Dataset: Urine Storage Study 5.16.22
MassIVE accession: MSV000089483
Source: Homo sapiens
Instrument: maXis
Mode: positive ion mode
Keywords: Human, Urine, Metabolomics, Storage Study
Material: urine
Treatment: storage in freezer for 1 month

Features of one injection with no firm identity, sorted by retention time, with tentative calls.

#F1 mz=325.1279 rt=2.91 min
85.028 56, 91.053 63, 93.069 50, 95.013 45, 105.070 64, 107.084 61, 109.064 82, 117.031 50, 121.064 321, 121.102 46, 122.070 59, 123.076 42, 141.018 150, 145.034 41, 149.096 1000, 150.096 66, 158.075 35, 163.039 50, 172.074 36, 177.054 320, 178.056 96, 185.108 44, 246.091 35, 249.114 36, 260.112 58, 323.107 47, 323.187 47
Mass differences fit C6H8O6 to 149.096. By mass alone: 149.096 C10H13O+, 141.018 C6H5O4+, 105.070 C8H9+, 91.053 C7H7+, 85.028 C4H5O2+. No confident formula. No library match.

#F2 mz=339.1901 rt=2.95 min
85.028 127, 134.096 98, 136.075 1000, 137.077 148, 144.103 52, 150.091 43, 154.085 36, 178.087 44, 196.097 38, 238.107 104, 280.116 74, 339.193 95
By mass alone: 134.096 C9H12N+, 85.028 C4H5O2+. Tentative formulas, best first: C17H27N2O5+, score 0.21. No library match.

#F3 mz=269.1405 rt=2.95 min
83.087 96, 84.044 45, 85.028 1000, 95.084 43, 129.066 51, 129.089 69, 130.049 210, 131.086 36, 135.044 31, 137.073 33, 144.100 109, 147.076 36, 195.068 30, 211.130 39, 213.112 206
No confident formula. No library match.

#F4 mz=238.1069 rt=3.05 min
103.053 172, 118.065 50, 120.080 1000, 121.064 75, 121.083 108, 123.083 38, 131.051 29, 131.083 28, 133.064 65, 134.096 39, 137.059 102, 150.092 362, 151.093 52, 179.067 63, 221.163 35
Likely N-lactoyl-phenylalanine, CC(O)C(=O)NC(Cc1ccccc1)C(=O)O (C12H15NO4, [M+H]+).
Peaks: 118.065 C8H8N+; 120.080 C8H10N+ phenylalanine immonium; 121.064 C8H9O+; 133.064 C9H9O+; 137.059 C8H9O2+; 150.092 C9H12NO+
Ranked candidates for C12H15NO4 [M+H]+: 87% N-lactoyl-phenylalanine, CC(O)C(=O)NC(Cc1ccccc1)C(=O)O; 13% none of these

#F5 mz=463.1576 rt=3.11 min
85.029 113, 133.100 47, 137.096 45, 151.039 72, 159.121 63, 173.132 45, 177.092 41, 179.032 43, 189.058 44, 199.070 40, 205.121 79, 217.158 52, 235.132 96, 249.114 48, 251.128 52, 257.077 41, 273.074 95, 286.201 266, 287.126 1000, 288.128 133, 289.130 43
Ion C21H28NaO10+, likely [M+Na]+ of C21H28O10; structure open.
Peaks: 85.029 C4H5O2+; 133.100 C10H13+; 137.096 C9H13O+; 151.039 C8H7O3+; 173.132 C13H17+; 179.032 C9H7O4+; 205.121 C13H17O2+; 217.158 C15H21O+; 235.132 C14H19O3+; 251.128 C14H19O4+; 257.077 C13H14NaO4+; 273.074 C15H13O5+

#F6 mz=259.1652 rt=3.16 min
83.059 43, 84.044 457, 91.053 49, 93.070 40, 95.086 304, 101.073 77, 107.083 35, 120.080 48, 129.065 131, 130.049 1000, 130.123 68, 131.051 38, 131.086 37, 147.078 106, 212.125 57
[M+H]+ of C12H22N2O4; a weak lead is 4-methylhexanoylglutamine, CCC(C)CCC(=O)NC(CCC(N)=O)C(=O)O or something close to it.
Peaks: 83.059 C4H7N2+; 84.044 C4H6NO+; 95.086 C7H11+; 120.080 C8H10N+; 129.065 C5H9N2O2+; 130.049 C5H8NO3+; 130.123 C7H16NO+
Ranked candidates for C12H22N2O4 [M+H]+: 30% Gln-C7:0, CCCCCCC(=O)NC(CCC(N)=O)C(=O)O; 14% 4-methylhexanoylglutamine, CCC(C)CCC(=O)NC(CCC(N)=O)C(=O)O; 4% CC(C)CCCC(=O)NC(CCC(N)=O)C(=O)O (in silico); 52% none of these

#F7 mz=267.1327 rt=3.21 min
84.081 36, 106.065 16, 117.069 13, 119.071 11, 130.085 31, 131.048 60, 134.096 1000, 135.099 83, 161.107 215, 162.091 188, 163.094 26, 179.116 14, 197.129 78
By mass alone: 134.096 C9H12N+. Tentative formulas, best first: C13H19N2O4+, score 0.46. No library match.

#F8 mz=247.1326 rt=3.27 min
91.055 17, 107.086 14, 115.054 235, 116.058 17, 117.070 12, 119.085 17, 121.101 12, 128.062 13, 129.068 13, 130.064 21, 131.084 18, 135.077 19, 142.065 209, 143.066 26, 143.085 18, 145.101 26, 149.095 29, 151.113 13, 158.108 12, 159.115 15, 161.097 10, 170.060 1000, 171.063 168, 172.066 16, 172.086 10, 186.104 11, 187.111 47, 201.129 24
Ion formula probably C15H19O3+. The call may need more than this one scan. Some main peaks are unassigned, so the spectrum may be mixed.

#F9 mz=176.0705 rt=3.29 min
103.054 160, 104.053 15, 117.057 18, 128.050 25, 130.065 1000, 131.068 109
Likely Indole-3-acetic acid, O=C(O)Cc1c[nH]c2ccccc12 (C10H9NO2, [M+H]+). Likely class: Indoles and derivatives.
Peaks: 103.054 C8H7+; 130.065 C9H8N+ indolylmethyl (quinolinium)
Ranked candidates for C10H9NO2 [M+H]+: 71% Indole-3-acetic acid, O=C(O)Cc1c[nH]c2ccccc12; 29% none of these

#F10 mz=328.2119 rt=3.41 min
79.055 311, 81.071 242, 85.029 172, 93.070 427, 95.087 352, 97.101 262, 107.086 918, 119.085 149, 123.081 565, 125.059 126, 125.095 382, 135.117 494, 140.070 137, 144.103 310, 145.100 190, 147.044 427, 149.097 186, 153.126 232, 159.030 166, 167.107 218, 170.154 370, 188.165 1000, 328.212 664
Composition C17H30NO5+; not identified further. A better scan would help confirm this.
Peaks: 79.055 C6H7+; 93.070 C7H9+; 97.101 C7H13+; 107.086 C8H11+; 119.085 C9H11+; 125.059 C7H9O2+; 125.095 C8H13O+; 135.117 C10H15+; 140.070 C7H10NO2+; 145.100 C11H13+; 147.044 C9H7O2+; 149.097 C10H13O+; 167.107 C10H15O2+; 170.154 C10H20NO+; 328.212 precursor

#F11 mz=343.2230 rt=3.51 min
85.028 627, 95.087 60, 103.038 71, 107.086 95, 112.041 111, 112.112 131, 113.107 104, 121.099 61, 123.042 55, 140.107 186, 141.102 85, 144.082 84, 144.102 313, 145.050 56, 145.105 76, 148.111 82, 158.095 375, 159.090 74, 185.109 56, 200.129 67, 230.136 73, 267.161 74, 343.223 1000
Ion C17H31N2O5+, likely [M+H]+ of C17H30N2O5; structure open.
Peaks: 85.028 C4H5O2+; 103.038 C4H7O3+; 107.086 C8H11+; 112.112 C7H14N+; 113.107 C6H13N2+; 140.107 C8H14NO+; 141.102 C7H13N2O+; 144.102 C7H14NO2+; 148.111 C10H14N+; 343.223 precursor

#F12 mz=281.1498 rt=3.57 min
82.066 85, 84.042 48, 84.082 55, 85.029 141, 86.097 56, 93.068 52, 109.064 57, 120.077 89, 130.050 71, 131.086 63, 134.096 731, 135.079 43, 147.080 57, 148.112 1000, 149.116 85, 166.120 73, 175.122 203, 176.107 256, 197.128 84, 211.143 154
Ion C14H21N2O4+, likely [M+H]+ of C14H20N2O4; structure open.
Peaks: 82.066 C5H8N+; 109.064 C7H9O+; 130.050 C5H8NO3+; 134.096 C9H12N+; 135.079 C9H11O+; 147.080 C10H11O+; 148.112 C10H14N+; 175.122 C11H15N2+; 176.107 C11H14NO+; 197.128 C10H17N2O2+; 211.143 C11H19N2O2+
Ranked candidates for C14H20N2O4 [M+H]+: 17% CC(=O)NC(CCCCn1c(C)ccc1C=O)C(=O)O (in silico); 83% none of these

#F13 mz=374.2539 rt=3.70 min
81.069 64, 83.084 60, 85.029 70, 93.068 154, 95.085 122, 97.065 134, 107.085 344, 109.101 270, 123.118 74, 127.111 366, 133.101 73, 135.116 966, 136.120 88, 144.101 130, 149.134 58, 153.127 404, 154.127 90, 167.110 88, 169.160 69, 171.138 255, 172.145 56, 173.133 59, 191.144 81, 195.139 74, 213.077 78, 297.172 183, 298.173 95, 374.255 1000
Tentative formulas, best first: C19H36NO6+, score 0.66. Under C19H36NO6+: main product ions: 191.144 C13H19O+, 171.138 C10H19O2+, 153.127 C10H17O+, 144.101 C7H14NO2+, 135.116 C10H15+, 133.101 C10H13+, 127.111 C8H15O+, 109.101 C8H13+, 107.085 C8H11+, 97.065 C6H9O+, 95.085 C7H11+, 85.029 C4H5O2+, 81.069 C6H9+. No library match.

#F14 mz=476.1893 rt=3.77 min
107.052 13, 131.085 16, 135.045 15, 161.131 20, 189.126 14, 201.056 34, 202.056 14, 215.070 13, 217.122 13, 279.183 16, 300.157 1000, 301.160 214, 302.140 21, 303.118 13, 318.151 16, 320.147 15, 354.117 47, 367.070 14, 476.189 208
Ion formula probably C22H31NNaO9+. Likely class: Organooxygen compounds.
Peaks: 300.157 C16H23NNaO3+; 354.117 C16H20NO8+; 476.189 precursor

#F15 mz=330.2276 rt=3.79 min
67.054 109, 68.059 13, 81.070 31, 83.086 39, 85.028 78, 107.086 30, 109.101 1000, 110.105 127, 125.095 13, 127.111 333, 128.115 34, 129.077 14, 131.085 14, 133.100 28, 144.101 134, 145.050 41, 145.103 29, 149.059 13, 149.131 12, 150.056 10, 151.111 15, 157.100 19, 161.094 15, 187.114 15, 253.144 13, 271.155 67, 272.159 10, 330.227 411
Ion C17H32NO5+, likely [M+H]+ of C17H31NO5; structure open.
Peaks: 67.054 C5H7+; 85.028 C4H5O2+; 109.101 C8H13+; 127.111 C8H15O+; 144.101 C7H14NO2+; 271.155 C14H23O5+; 330.227 precursor

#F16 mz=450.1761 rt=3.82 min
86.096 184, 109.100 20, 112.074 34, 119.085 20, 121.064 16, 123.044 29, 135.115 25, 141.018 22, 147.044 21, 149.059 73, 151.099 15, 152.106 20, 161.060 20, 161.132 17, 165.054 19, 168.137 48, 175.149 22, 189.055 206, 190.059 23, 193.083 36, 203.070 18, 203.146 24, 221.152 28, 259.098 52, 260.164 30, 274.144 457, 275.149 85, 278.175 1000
Ion C22H28NO9+, likely [M+H]+ of C22H27NO9; structure open. A better scan would help confirm this.
Peaks: 86.096 C5H12N+; 149.059 C9H9O2+; 189.055 C11H9O3+; 274.144 C16H20NO3+; 278.175 C16H24NO3+
Ranked candidates for C22H27NO9 [M+H]+: 16% O=C(O)C1OC(Oc2cc(C=CC=CC(=O)N3CCCCC3)ccc2O)C(O)C(O)C1O; 6% O=C(O)C1OC(Oc2ccc(C=CC=CC(=O)N3CCCCC3)cc2O)C(O)C(O)C1O (in silico); 78% none of these

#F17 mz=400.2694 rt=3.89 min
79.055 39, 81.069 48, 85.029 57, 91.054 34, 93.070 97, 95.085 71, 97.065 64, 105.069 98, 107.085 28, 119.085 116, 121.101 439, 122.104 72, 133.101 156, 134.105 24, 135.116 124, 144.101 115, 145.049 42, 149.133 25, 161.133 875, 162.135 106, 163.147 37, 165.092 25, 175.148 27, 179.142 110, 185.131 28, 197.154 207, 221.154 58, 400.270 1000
A weak lead: CAR 14:2;O2, C21H37NO6, [M+H]+.
Peaks: 79.055 C6H7+; 81.069 C6H9+; 85.029 C4H5O2+; 93.070 C7H9+; 95.085 C7H11+; 97.065 C6H9O+; 105.069 C8H9+; 119.085 C9H11+; 121.101 C9H13+; 133.101 C10H13+; 135.116 C10H15+; 144.101 C7H14NO2+; 145.049 C6H9O4+; 161.133 C12H17+; 163.147 C12H19+; 179.142 C12H19O+; 197.154 C12H21O2+; 400.270 precursor

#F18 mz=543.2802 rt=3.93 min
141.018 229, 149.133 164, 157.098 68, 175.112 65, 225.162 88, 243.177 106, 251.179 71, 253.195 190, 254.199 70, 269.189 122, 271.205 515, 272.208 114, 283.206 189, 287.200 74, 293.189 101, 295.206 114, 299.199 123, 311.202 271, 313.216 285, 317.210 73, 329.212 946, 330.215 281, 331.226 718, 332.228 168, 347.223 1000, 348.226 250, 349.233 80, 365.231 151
Ion C27H43O11+, likely [M+H]+ of C27H42O11; structure open.

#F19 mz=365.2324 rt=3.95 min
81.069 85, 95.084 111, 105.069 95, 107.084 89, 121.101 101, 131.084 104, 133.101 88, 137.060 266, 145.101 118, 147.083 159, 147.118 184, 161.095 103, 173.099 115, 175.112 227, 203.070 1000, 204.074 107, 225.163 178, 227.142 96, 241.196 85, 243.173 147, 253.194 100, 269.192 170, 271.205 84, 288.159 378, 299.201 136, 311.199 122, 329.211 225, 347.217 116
Ion formula probably C21H33O5+.
